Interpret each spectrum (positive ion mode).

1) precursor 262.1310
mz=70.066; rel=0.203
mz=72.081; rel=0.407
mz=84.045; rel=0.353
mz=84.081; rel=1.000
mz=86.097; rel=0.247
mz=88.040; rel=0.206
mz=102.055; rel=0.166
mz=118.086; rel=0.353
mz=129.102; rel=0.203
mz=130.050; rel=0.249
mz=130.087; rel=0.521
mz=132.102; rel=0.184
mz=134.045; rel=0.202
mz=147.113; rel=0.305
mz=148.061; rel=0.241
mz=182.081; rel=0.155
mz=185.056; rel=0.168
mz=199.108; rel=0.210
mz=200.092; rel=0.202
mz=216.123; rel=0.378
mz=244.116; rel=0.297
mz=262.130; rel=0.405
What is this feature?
Small ions: 147.113 C6H15N2O2+, 130.087 C6H12NO2+, 118.086 C5H12NO2+, 102.055 C4H8NO2+, 88.040 C3H6NO2+, 86.097 C5H12N+, 84.081 C5H10N+, 84.045 C4H6NO+, 72.081 C4H10N+, 70.066 C4H8N+. Commonly read as 86.097 (leucine or isoleucine immonium), 84.081 (lysine or pipecolate immonium), 84.045 (glutamate or glutamine fragment), though other structures fit. Observed at 19 s.

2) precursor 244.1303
mz=70.066; rel=0.974; assignment=C4H8N+ (C6H10N2O4 lost)
mz=72.081; rel=0.046; assignment=C4H10N+ (C6H8N2O4 lost)
mz=84.045; rel=0.117; assignment=C4H6NO+ (C6H12N2O3 lost)
mz=84.081; rel=0.345; assignment=C5H10N+ (C5H8N2O4 lost)
mz=101.108; rel=0.035
mz=110.071; rel=0.074; assignment=C5H8N3+ (C5H10O4 lost)
mz=112.051; rel=1.000; assignment=C4H6N3O+ (C6H12O3 lost)
mz=113.054; rel=0.046
mz=116.071; rel=0.231; assignment=C5H10NO2+ (C5H8N2O2 lost)
mz=127.087; rel=0.043; assignment=C6H11N2O+ (C4H7NO3 lost)
mz=129.102; rel=0.068; assignment=C6H13N2O+ (C4H5NO3 lost)
mz=130.050; rel=0.087; assignment=C5H8NO3+ (C5H10N2O lost)
mz=130.086; rel=0.052; assignment=C6H12NO2+ (C4H6N2O2 lost)
mz=147.077; rel=0.203; assignment=C5H11N2O3+ (C5H7NO lost)
mz=147.113; rel=0.034
mz=181.097; rel=0.034
mz=209.092; rel=0.045; assignment=C10H13N2O3+ (H2O + NH3 lost)
mz=226.119; rel=0.090; assignment=C10H16N3O3+ (H2O lost)
mz=227.103; rel=0.200; assignment=C10H15N2O4+ (NH3 lost)
mz=244.129; rel=0.178; assignment=C10H18N3O4+ (precursor)
What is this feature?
Likely Pro-Gln, NC(=O)CCC(NC(=O)C1CCCN1)C(=O)O or a close isomer (C10H17N3O4, [M+H]+). Likely class: Carboxylic acids and derivatives. Observed at 19 s.
Chance of each structure for C10H17N3O4 [M+H]+: Pro-Gln, NC(=O)CCC(NC(=O)C1CCCN1)C(=O)O: 0.86 | other: 0.14

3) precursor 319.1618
mz=70.066; rel=0.815; assignment=C4H8N+
mz=72.081; rel=0.315; assignment=C4H10N+
mz=74.060; rel=0.166; assignment=C3H8NO+
mz=84.045; rel=0.169; assignment=C4H6NO+
mz=84.081; rel=0.297; assignment=C5H10N+
mz=102.055; rel=0.193; assignment=C4H8NO2+
mz=110.072; rel=0.445; assignment=C5H8N3+
mz=116.071; rel=0.333; assignment=C5H10NO2+
mz=133.061; rel=0.152; assignment=C4H9N2O3+ (C8H14N2O3 lost)
mz=156.077; rel=0.177; assignment=C6H10N3O2+ (C6H13NO4 lost)
mz=158.093; rel=0.221; assignment=C6H12N3O2+ (C6H11NO4 lost)
mz=159.077; rel=0.189; assignment=C6H11N2O3+ (C6H12N2O3 lost)
mz=173.092; rel=0.181; assignment=C7H13N2O3+ (C5H10N2O3 lost)
mz=175.119; rel=0.172; assignment=C6H15N4O2+ (C6H8O4 lost)
mz=185.092; rel=0.135; assignment=C8H13N2O3+ (C4H10N2O3 lost)
mz=203.103; rel=0.178; assignment=C8H15N2O4+ (C4H8N2O2 lost)
mz=204.098; rel=0.229; assignment=C7H14N3O4+ (C5H9NO2 lost)
mz=231.098; rel=0.158; assignment=C9H15N2O5+ (C3H8N2O lost)
mz=238.119; rel=0.136; assignment=C11H16N3O3+ (CH7NO3 lost)
mz=274.140; rel=0.192; assignment=C11H20N3O5+ (CH3NO lost)
mz=301.152; rel=0.231; assignment=C12H21N4O5+ (H2O lost)
mz=319.162; rel=1.000; assignment=C12H23N4O6+ (precursor)
Best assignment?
Ion C12H23N4O6+, likely [M+H]+ of C12H22N4O6; structure open. This scan alone may not settle the call. Observed at 20 s.

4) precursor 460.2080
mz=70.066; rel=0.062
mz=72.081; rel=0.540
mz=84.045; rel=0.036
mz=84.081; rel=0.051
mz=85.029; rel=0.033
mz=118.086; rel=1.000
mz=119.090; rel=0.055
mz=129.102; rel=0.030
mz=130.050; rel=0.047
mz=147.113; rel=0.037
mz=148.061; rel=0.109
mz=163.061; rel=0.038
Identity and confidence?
Small ions: 118.086 C5H12NO2+, 84.081 C5H10N+, 72.081 C4H10N+, 70.066 C4H8N+. Tentative formulas, best first: C23H30N3O7+ (score 0.43, explains 92%). Observed at 20 s.

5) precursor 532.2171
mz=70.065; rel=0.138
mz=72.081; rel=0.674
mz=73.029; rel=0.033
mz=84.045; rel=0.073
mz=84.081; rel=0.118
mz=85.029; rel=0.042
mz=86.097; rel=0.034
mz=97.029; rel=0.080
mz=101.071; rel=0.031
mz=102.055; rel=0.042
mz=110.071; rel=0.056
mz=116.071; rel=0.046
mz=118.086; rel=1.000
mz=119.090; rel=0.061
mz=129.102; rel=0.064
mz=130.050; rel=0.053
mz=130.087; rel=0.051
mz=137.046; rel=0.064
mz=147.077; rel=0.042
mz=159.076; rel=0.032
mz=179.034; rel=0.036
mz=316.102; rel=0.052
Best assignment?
Small ions: 130.050 C5H8NO3+, 118.086 C5H12NO2+, 84.081 C5H10N+, 84.045 C4H6NO+, 72.081 C4H10N+, 70.065 C4H8N+. Observed at 21 s.

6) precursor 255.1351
mz=70.066; rel=0.130; assignment=C4H8N+ (C8H11NO4 lost)
mz=72.081; rel=0.113; assignment=C4H10N+ (C8H9NO4 lost)
mz=84.081; rel=1.000; assignment=C5H10N+ (C7H9NO4 lost)
mz=85.084; rel=0.058
mz=86.097; rel=0.093; assignment=C5H12N+ (C7H7NO4 lost)
mz=110.071; rel=0.498
mz=114.055; rel=0.069; assignment=C5H8NO2+ (C7H11NO2 lost)
mz=116.071; rel=0.047; assignment=C5H10NO2+ (C7H9NO2 lost)
mz=118.086; rel=0.168; assignment=C5H12NO2+ (C7H7NO2 lost)
mz=124.039; rel=0.050; assignment=C6H6NO2+ (C6H13NO2 lost)
mz=126.055; rel=0.587; assignment=C6H8NO2+ (C6H11NO2 lost)
mz=130.086; rel=0.390; assignment=C6H12NO2+ (C6H7NO2 lost)
mz=137.046; rel=0.568
mz=139.050; rel=0.125
mz=153.066; rel=0.068; assignment=C7H9N2O2+ (C5H10O2 lost)
mz=155.082; rel=0.182; assignment=C7H11N2O2+ (C5H8O2 lost)
mz=156.077; rel=0.129
mz=192.101; rel=0.080
mz=196.072; rel=0.083
mz=197.056; rel=0.045; assignment=C8H9N2O4+ (C4H10 lost)
mz=210.112; rel=0.331; assignment=C11H16NO3+ (CH3NO lost)
mz=255.134; rel=0.973; assignment=C12H19N2O4+ (precursor)
What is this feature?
Ion formula probably C12H19N2O4+. This scan alone may not settle the call. Observed at 21 s.
Chance of each structure for C12H18N2O4 [M+H]+: Pyridosine, Cc1cc(=O)c(O)cn1CCCCC(N)C(=O)O: 0.11 | Furosine, NC(CCCCNCC(=O)c1ccco1)C(=O)O: 0.04 | other: 0.85

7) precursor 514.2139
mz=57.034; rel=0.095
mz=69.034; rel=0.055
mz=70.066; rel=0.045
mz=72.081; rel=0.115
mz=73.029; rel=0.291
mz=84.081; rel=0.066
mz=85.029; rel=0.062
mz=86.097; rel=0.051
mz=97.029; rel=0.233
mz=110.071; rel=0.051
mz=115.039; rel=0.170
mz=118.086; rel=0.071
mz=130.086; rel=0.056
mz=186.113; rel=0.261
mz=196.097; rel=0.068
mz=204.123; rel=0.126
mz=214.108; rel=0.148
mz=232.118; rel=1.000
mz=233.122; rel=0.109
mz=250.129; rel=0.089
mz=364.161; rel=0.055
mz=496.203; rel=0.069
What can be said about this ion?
Tentative formulas, best first: C20H36NO14+ (score 0.87, explains 92%). The first would be C20H35NO14 as [M+H]+. Assuming C20H36NO14+: main product ions: 496.203 C20H34NO13+, 364.161 C15H26NO9+, 250.129 C10H20NO6+, 232.118 C10H18NO5+, 214.108 C10H16NO4+, 204.123 C9H18NO4+, 196.097 C10H14NO3+, 186.113 C9H16NO3+, 130.086 C6H12NO2+, 118.086 C5H12NO2+, 115.039 C5H7O3+, 97.029 C5H5O2+, 86.097 C5H12N+, 85.029 C4H5O2+, 84.081 C5H10N+, 73.029 C3H5O2+, 72.081 C4H10N+, 70.066 C4H8N+, 69.034 C4H5O+, 57.034 C3H5O+. Observed at 21 s.

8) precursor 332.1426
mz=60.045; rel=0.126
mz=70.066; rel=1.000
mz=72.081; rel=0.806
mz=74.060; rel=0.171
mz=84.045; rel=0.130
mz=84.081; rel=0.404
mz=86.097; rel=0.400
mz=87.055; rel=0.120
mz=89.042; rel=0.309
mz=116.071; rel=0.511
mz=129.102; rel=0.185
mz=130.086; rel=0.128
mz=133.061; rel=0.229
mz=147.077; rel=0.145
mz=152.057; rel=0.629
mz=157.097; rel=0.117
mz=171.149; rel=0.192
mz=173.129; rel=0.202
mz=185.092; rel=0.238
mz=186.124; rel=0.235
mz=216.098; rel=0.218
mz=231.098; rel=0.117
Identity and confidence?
Small ions: 147.077 C5H11N2O3+, 116.071 C5H10NO2+, 87.055 C3H7N2O+, 86.097 C5H12N+, 84.081 C5H10N+, 84.045 C4H6NO+, 74.060 C3H8NO+, 72.081 C4H10N+, 70.066 C4H8N+, 60.045 C2H6NO+. Commonly read as 86.097 (leucine or isoleucine immonium), 84.081 (lysine or pipecolate immonium), 70.066 (proline immonium), though other structures fit. Observed at 22 s.

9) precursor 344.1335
mz=69.034; rel=0.079; assignment=C4H5O+
mz=70.065; rel=0.176; assignment=C4H8N+
mz=84.081; rel=0.094; assignment=C5H10N+
mz=97.029; rel=0.121; assignment=C5H5O2+
mz=107.049; rel=0.101; assignment=C7H7O+
mz=116.071; rel=0.097; assignment=C5H10NO2+
mz=123.044; rel=0.151; assignment=C7H7O2+
mz=127.039; rel=0.137; assignment=C6H7O3+
mz=136.076; rel=0.348; assignment=C8H10NO+
mz=144.066; rel=0.097; assignment=C6H10NO3+
mz=147.044; rel=0.118; assignment=C9H7O2+ (C6H15NO6 lost)
mz=148.076; rel=0.333; assignment=C9H10NO+ (C6H12O7 lost)
mz=165.055; rel=0.452; assignment=C9H9O3+ (C6H13NO5 lost)
mz=182.081; rel=0.389; assignment=C9H12NO3+ (C6H10O5 lost)
mz=194.081; rel=0.150; assignment=C10H12NO3+ (C5H10O5 lost)
mz=244.129; rel=0.077
mz=260.092; rel=0.106; assignment=C14H14NO4+ (CH8O4 lost)
mz=280.118; rel=0.457; assignment=C14H18NO5+ (CH2O2 + H2O lost)
mz=308.112; rel=0.590; assignment=C15H18NO6+ (2 H2O lost)
mz=309.115; rel=0.109
mz=326.123; rel=1.000; assignment=C15H20NO7+ (H2O lost)
mz=327.127; rel=0.205
What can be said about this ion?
Likely N-Fructosyl tyrosine, O=C(O)C(Cc1ccc(O)cc1)NCC1(O)OC(CO)C(O)C1O or a close isomer (C15H21NO8, [M+H]+). Observed at 22 s.
Chance of each structure for C15H21NO8 [M+H]+: N-(1-deoxy-fructopyranos-1-yl)-tyrosine betaine, O=C(O)C(Cc1ccc(O)cc1)NCC1(O)OCC(O)C(O)C1O: 0.18 | N-Fructosyl tyrosine, O=C(O)C(Cc1ccc(O)cc1)NCC1(O)OC(CO)C(O)C1O: 0.17 | O=C(O)C(Cc1ccc(O)cc1)NCC(=O)C(O)C(O)C(O)CO: 0.03 | other: 0.62

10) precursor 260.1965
mz=69.070; rel=0.031
mz=70.065; rel=0.034
mz=72.081; rel=0.084; assignment=C4H10N+ (C8H16N2O3 lost)
mz=84.045; rel=0.052; assignment=C4H6NO+ (C8H20N2O2 lost)
mz=84.081; rel=1.000; assignment=C5H10N+ (C7H16N2O3 lost)
mz=85.084; rel=0.056
mz=86.097; rel=0.819; assignment=C5H12N+ (C7H14N2O3 lost)
mz=101.107; rel=0.045; assignment=C5H13N2+ (C7H13NO3 lost)
mz=116.071; rel=0.031
mz=129.102; rel=0.204; assignment=C6H13N2O+ (C6H13NO2 lost)
mz=130.050; rel=0.272; assignment=C5H8NO3+ (C7H18N2 lost)
mz=130.086; rel=0.089; assignment=C6H12NO2+ (C6H14N2O lost)
mz=143.118; rel=0.079; assignment=C7H15N2O+ (C5H11NO2 lost)
mz=147.076; rel=0.529; assignment=C5H11N2O3+ (C7H15N lost)
mz=147.113; rel=0.143; assignment=C6H15N2O2+ (C6H11NO lost)
mz=148.061; rel=0.080
mz=171.113; rel=0.036
mz=213.124; rel=0.041
mz=243.170; rel=0.099; assignment=C12H23N2O3+ (NH3 lost)
mz=260.197; rel=0.201; assignment=C12H26N3O3+ (precursor)
What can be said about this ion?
Likely H-Lys-Leu-OH, CC(C)CC(NC(=O)C(N)CCCCN)C(=O)O or a close isomer (C12H25N3O3, [M+H]+). Observed at 22 s.
Chance of each structure for C12H25N3O3 [M+H]+: Lysyl-Isoleucine, CCC(C)C(NC(=O)C(N)CCCCN)C(=O)O: 0.09 | isoleucyl-lysine, CCC(C)C(N)C(=O)NC(CCCCN)C(=O)O: 0.05 | H-Lys-Leu-OH, CC(C)CC(NC(=O)C(N)CCCCN)C(=O)O: 0.05 | 6-amino-2-(2-aminohexanoylamino)hexanoic acid, CCCCC(N)C(=O)NC(CCCCN)C(=O)O: 0.03 | other: 0.78

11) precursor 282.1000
mz=70.066; rel=0.131; assignment=C4H8N+
mz=81.034; rel=0.261; assignment=C5H5O+
mz=84.081; rel=0.455; assignment=C5H10N+ (C5H10O6S lost)
mz=88.039; rel=0.144; assignment=C3H6NO2+ (C7H14O4S lost)
mz=104.053; rel=0.239; assignment=C4H10NS+ (C6H10O6 lost)
mz=130.086; rel=0.383; assignment=C6H12NO2+ (C4H8O4S lost)
mz=131.058; rel=0.108
mz=133.032; rel=0.474; assignment=C5H9O2S+ (C5H11NO4 lost)
mz=134.060; rel=0.107; assignment=C8H8NO+ (C2H12O5S lost)
mz=136.076; rel=0.539; assignment=C8H10NO+ (C2H10O5S lost)
mz=150.058; rel=0.175; assignment=C5H12NO2S+ (C5H8O4 lost)
mz=154.050; rel=0.223; assignment=C7H8NO3+ (C3H12O3S lost)
mz=170.081; rel=0.109; assignment=C8H12NO3+ (C2H8O3S lost)
mz=178.098; rel=0.211
mz=182.064; rel=0.210; assignment=C9H12NOS+ (CH8O5 lost)
mz=190.071; rel=0.172; assignment=C7H12NO5+ (C3H8OS lost)
mz=200.074; rel=0.306; assignment=C9H14NO2S+ (CH6O4 lost)
mz=218.085; rel=0.254; assignment=C9H16NO3S+ (CH2O2 + H2O lost)
mz=246.080; rel=1.000; assignment=C10H16NO4S+ (2 H2O lost)
mz=247.083; rel=0.131
mz=263.132; rel=0.126
mz=264.090; rel=0.553; assignment=C10H18NO5S+ (H2O lost)
Annotation?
Ion C10H20NO6S+, likely [M+H]+ of C10H19NO6S; structure open. Observed at 23 s.
Chance of each structure for C10H19NO6S [M+H]+: CSCCC(NCC(=O)C(O)C(O)CO)C(=O)O: 0.12 | other: 0.88

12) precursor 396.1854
mz=57.034; rel=0.057; assignment=C3H5O+
mz=73.029; rel=0.141; assignment=C3H5O2+
mz=84.081; rel=0.038
mz=86.097; rel=0.248; assignment=C5H12N+
mz=88.039; rel=0.046; assignment=C3H6NO2+
mz=115.039; rel=0.042; assignment=C5H7O3+
mz=132.102; rel=0.112; assignment=C6H14NO2+
mz=144.102; rel=0.045; assignment=C7H14NO2+
mz=164.107; rel=0.072; assignment=C10H14NO+
mz=182.118; rel=0.061; assignment=C10H16NO2+
mz=200.128; rel=0.418; assignment=C10H18NO3+ (C6H12O7 lost)
mz=201.132; rel=0.050
mz=210.113; rel=0.057; assignment=C11H16NO3+ (C5H14O7 lost)
mz=218.139; rel=0.144; assignment=C10H20NO4+ (C6H10O6 lost)
mz=228.123; rel=0.183; assignment=C11H18NO4+ (C5H12O6 lost)
mz=230.139; rel=0.040; assignment=C11H20NO4+ (C5H10O6 lost)
mz=246.134; rel=1.000; assignment=C11H20NO5+ (C5H10O5 lost)
mz=247.137; rel=0.135
mz=311.160; rel=0.117
mz=332.170; rel=0.059; assignment=C15H26NO7+ (CH2O2 + H2O lost)
mz=359.182; rel=0.048
mz=378.176; rel=0.128; assignment=C16H28NO9+ (H2O lost)
Annotation?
Ion C16H30NO10+, likely [M+H]+ of C16H29NO10; structure open. Observed at 25 s.

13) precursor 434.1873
mz=70.066; rel=0.169; assignment=C4H8N+
mz=72.081; rel=0.434; assignment=C4H10N+
mz=74.060; rel=0.063; assignment=C3H8NO+
mz=84.081; rel=0.082; assignment=C5H10N+
mz=86.097; rel=0.215; assignment=C5H12N+
mz=110.071; rel=0.059; assignment=C5H8N3+
mz=112.039; rel=0.047; assignment=C5H6NO2+
mz=112.112; rel=0.047; assignment=C7H14N+
mz=127.087; rel=0.149; assignment=C6H11N2O+
mz=131.070; rel=0.077; assignment=C6H11O3+
mz=132.102; rel=0.053; assignment=C6H14NO2+
mz=137.046; rel=0.439
mz=169.097; rel=0.442; assignment=C8H13N2O2+
mz=183.113; rel=0.054; assignment=C9H15N2O2+
mz=201.069; rel=0.257
mz=215.139; rel=0.061; assignment=C10H19N2O3+
mz=217.082; rel=0.068; assignment=C9H17N2S2+
mz=272.143; rel=0.046; assignment=C12H22N3O2S+ (C5H10N2O2S lost)
mz=306.129; rel=0.048; assignment=C12H24N3O2S2+ (C5H8N2O2 lost)
mz=323.157; rel=0.119; assignment=C12H27N4O2S2+ (C5H5NO2 lost)
mz=416.178; rel=0.059; assignment=C17H30N5O3S2+ (H2O lost)
mz=434.190; rel=1.000; assignment=C17H32N5O4S2+ (precursor)
What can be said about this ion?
Ion C17H32N5O4S2+, likely [M+H]+ of C17H31N5O4S2; structure open. This scan alone may not settle the call. Observed at 25 s.

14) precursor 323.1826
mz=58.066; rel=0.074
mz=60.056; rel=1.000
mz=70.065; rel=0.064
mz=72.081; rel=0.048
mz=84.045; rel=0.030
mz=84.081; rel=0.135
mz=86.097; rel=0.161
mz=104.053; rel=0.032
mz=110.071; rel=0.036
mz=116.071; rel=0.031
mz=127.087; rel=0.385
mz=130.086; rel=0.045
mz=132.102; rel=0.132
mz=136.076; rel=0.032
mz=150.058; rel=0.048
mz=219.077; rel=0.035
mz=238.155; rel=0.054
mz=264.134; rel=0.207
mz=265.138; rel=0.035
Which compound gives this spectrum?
Small ions: 86.097 C5H12N+, 84.081 C5H10N+, 70.065 C4H8N+, 58.066 C3H8N+. Commonly read as 86.097 (leucine or isoleucine immonium), though other structures fit. Observed at 26 s.

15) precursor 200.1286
mz=56.050; rel=0.088; assignment=C3H6N+ (C7H12O3 lost)
mz=69.070; rel=0.149; assignment=C5H9+ (C5H9NO3 lost)
mz=70.066; rel=0.941; assignment=C4H8N+ (C6H10O3 lost)
mz=72.081; rel=0.336; assignment=C4H10N+ (C6H8O3 lost)
mz=84.045; rel=0.181; assignment=C4H6NO+ (C6H12O2 lost)
mz=84.081; rel=0.503; assignment=C5H10N+ (C5H8O3 lost)
mz=86.097; rel=0.758; assignment=C5H12N+ (C5H6O3 lost)
mz=98.096; rel=0.229; assignment=C6H12N+ (C4H6O3 lost)
mz=110.071; rel=0.128
mz=114.066; rel=0.089
mz=128.107; rel=0.120; assignment=C7H14NO+ (C3H4O2 lost)
mz=129.102; rel=0.106
mz=153.102; rel=0.116
mz=154.085; rel=0.102; assignment=C8H12NO2+ (C2H6O lost)
mz=155.081; rel=0.156
mz=173.129; rel=0.220
mz=175.119; rel=0.093
mz=181.134; rel=1.000
mz=182.080; rel=0.118
mz=182.136; rel=0.140
mz=183.113; rel=0.099
mz=200.127; rel=0.805; assignment=C10H18NO3+ (precursor)
What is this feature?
Ion formula C10H18NO3+; adduct and structure open. Observed at 26 s.

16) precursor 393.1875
mz=60.045; rel=0.042; assignment=C2H6NO+
mz=70.065; rel=0.048; assignment=C4H8N+
mz=72.045; rel=0.034
mz=72.081; rel=0.052; assignment=C4H10N+
mz=84.045; rel=0.054; assignment=C4H6NO+
mz=84.081; rel=0.068; assignment=C5H10N+
mz=86.060; rel=0.048; assignment=C4H8NO+
mz=86.097; rel=0.117; assignment=C5H12N+
mz=104.053; rel=0.035
mz=110.060; rel=0.062; assignment=C6H8NO+
mz=111.044; rel=0.048; assignment=C6H7O2+
mz=128.071; rel=0.286; assignment=C6H10NO2+
mz=132.102; rel=0.061; assignment=C6H14NO2+
mz=146.081; rel=0.113; assignment=C6H12NO3+
mz=152.071; rel=0.035
mz=164.107; rel=0.073; assignment=C10H14NO+
mz=170.081; rel=0.208; assignment=C8H12NO3+
mz=188.092; rel=1.000; assignment=C8H14NO4+
mz=189.095; rel=0.083
mz=200.128; rel=0.041; assignment=C10H18NO3+ (C6H11NO6 lost)
mz=338.171; rel=0.035
mz=339.154; rel=0.068; assignment=C16H23N2O6+ (3 H2O lost)
What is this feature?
Ion C16H29N2O9+, likely [M+H]+ of C16H28N2O9; structure open. Likely class: Organooxygen compounds. Observed at 26 s.

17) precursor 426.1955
mz=70.066; rel=0.169; assignment=C4H8N+
mz=72.081; rel=0.059; assignment=C4H10N+
mz=73.029; rel=0.067; assignment=C3H5O2+
mz=84.045; rel=0.071; assignment=C4H6NO+
mz=84.081; rel=0.208; assignment=C5H10N+
mz=85.029; rel=0.073; assignment=C4H5O2+
mz=86.097; rel=0.896; assignment=C5H12N+
mz=110.071; rel=0.159
mz=116.071; rel=0.086; assignment=C5H10NO2+
mz=118.086; rel=0.087; assignment=C5H12NO2+
mz=132.102; rel=1.000; assignment=C6H14NO2+
mz=133.105; rel=0.062
mz=136.076; rel=0.229; assignment=C8H10NO+
mz=164.107; rel=0.070; assignment=C10H14NO+
mz=200.128; rel=0.138; assignment=C10H18NO3+
mz=210.113; rel=0.142; assignment=C11H16NO3+
mz=213.123; rel=0.073
mz=228.123; rel=0.140; assignment=C11H18NO4+ (C6H14O7 lost)
mz=246.134; rel=0.255; assignment=C11H20NO5+ (C6H12O6 lost)
mz=258.134; rel=0.079; assignment=C12H20NO5+ (C5H12O6 lost)
mz=276.144; rel=0.191; assignment=C12H22NO6+ (C5H10O5 lost)
mz=408.187; rel=0.081; assignment=C17H30NO10+ (H2O lost)
What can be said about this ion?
Ion C17H32NO11+, likely [M+H]+ of C17H31NO11; structure open. Observed at 26 s.

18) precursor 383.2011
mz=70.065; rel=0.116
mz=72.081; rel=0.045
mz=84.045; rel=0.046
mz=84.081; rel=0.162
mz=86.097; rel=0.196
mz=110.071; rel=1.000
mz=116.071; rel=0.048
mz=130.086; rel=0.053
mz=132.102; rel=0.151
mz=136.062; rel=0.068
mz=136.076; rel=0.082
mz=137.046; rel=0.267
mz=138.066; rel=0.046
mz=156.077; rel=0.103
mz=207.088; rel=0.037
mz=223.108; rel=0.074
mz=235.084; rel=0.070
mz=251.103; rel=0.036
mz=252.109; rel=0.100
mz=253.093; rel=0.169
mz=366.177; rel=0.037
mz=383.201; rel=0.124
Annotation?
Small ions: 86.097 C5H12N+, 84.081 C5H10N+, 70.065 C4H8N+. Commonly read as 86.097 (leucine or isoleucine immonium), 84.081 (lysine or pipecolate immonium), though other structures fit. Observed at 27 s.

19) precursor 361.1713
mz=70.066; rel=0.210; assignment=C4H8N+
mz=72.081; rel=1.000; assignment=C4H10N+
mz=84.045; rel=0.383; assignment=C4H6NO+
mz=84.081; rel=0.229; assignment=C5H10N+
mz=86.097; rel=0.736; assignment=C5H12N+
mz=87.055; rel=0.306; assignment=C3H7N2O+
mz=102.055; rel=0.414; assignment=C4H8NO2+
mz=118.086; rel=0.397; assignment=C5H12NO2+
mz=129.102; rel=0.185; assignment=C6H13N2O+
mz=130.050; rel=0.208; assignment=C5H8NO3+
mz=133.061; rel=0.402; assignment=C4H9N2O3+
mz=143.118; rel=0.321; assignment=C7H15N2O+
mz=147.077; rel=0.263; assignment=C5H11N2O3+
mz=171.113; rel=0.180; assignment=C8H15N2O2+ (C6H10N2O5 lost)
mz=183.113; rel=0.193; assignment=C9H15N2O2+ (C5H10N2O5 lost)
mz=199.072; rel=0.198; assignment=C8H11N2O4+ (C6H14N2O3 lost)
mz=200.140; rel=0.226; assignment=C9H18N3O2+ (C5H7NO5 lost)
mz=201.124; rel=0.410; assignment=C9H17N2O3+ (C5H8N2O4 lost)
mz=216.098; rel=0.311; assignment=C8H14N3O4+ (C6H11NO3 lost)
mz=226.083; rel=0.265; assignment=C9H12N3O4+ (C5H13NO3 lost)
mz=229.119; rel=0.250; assignment=C10H17N2O4+ (C4H8N2O3 lost)
mz=244.093; rel=0.366; assignment=C9H14N3O5+ (C5H11NO2 lost)
What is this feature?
Tentatively Asp-Gln-Val, CC(C)C(NC(=O)C(CCC(N)=O)NC(=O)C(N)CC(=O)O)C(=O)O or a related isomer (C14H24N4O7, [M+H]+). Observed at 27 s.

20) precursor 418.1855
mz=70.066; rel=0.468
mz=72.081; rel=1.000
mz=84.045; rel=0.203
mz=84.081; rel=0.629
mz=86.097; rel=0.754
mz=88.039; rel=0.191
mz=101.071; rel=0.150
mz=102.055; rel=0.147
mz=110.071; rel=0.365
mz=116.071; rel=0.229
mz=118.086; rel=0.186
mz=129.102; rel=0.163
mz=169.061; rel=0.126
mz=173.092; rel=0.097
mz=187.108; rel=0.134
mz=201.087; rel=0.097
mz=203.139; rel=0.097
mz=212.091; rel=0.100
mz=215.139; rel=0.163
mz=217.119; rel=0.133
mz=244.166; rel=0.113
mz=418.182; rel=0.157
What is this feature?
Small ions: 173.092 C7H13N2O3+, 169.061 C7H9N2O3+, 118.086 C5H12NO2+, 116.071 C5H10NO2+, 102.055 C4H8NO2+, 101.071 C4H9N2O+, 88.039 C3H6NO2+, 86.097 C5H12N+, 84.081 C5H10N+, 84.045 C4H6NO+, 72.081 C4H10N+, 70.066 C4H8N+. Commonly read as 86.097 (leucine or isoleucine immonium), 84.081 (lysine or pipecolate immonium), 84.045 (glutamate or glutamine fragment), though other structures fit. Observed at 27 s.

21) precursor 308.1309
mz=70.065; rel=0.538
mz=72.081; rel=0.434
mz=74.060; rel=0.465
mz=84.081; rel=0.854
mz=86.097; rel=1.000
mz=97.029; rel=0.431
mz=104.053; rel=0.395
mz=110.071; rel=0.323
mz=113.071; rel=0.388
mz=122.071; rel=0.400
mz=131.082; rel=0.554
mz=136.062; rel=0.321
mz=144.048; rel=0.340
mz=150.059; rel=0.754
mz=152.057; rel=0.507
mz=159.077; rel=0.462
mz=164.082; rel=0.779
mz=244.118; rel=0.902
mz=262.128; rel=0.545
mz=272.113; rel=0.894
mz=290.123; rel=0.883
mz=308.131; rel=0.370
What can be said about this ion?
Small ions: 86.097 C5H12N+, 84.081 C5H10N+, 74.060 C3H8NO+, 72.081 C4H10N+, 70.065 C4H8N+. Commonly read as 86.097 (leucine or isoleucine immonium), 84.081 (lysine or pipecolate immonium), 70.065 (proline immonium), though other structures fit. Observed at 27 s.

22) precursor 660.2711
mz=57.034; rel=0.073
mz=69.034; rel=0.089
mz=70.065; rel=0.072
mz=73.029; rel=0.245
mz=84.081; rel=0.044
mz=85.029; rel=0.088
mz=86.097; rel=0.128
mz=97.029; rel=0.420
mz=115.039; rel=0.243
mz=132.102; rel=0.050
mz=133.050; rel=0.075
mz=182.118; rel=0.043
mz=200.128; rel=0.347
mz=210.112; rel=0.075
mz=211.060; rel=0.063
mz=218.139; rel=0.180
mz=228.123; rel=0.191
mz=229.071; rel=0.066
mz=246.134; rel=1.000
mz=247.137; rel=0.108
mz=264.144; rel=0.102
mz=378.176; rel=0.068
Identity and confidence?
Tentative formulas, best first: C26H46NO18+ (score 0.84, explains 100%). Assuming C26H46NO18+: fragment formulas: 378.176 C16H28NO9+, 264.144 C11H22NO6+, 246.134 C11H20NO5+, 229.071 C10H13O6+, 228.123 C11H18NO4+, 218.139 C10H20NO4+, 211.060 C10H11O5+, 210.112 C11H16NO3+, 200.128 C10H18NO3+, 182.118 C10H16NO2+, 133.050 C5H9O4+, 115.039 C5H7O3+, 97.029 C5H5O2+, 85.029 C4H5O2+, 73.029 C3H5O2+, 69.034 C4H5O+, 57.034 C3H5O+. Observed at 28 s.

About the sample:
Species: Mus musculus
Mass spectrometer: QExactive
Study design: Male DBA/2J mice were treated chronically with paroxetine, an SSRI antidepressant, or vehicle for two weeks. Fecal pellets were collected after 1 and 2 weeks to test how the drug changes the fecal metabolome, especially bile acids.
Material: feces
Time: 2 weeks
Strain: DBA/2J
Title: Mouse Paroxetine administration
Keywords: fecal metabolome, paroxetine, mouse
Repository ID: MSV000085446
